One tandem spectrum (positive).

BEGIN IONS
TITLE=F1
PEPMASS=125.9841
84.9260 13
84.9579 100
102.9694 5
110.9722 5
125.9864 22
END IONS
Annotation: Likely inorganic or metal-containing ion. Estimated probability 0.80. Elutes at 0.7 min.

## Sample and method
Species: Mus musculus
Acquired on: maXis
Preparation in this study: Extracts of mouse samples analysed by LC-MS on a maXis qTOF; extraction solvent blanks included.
This injection: genotype: Iga knockout; model: MUP-uPA
Project: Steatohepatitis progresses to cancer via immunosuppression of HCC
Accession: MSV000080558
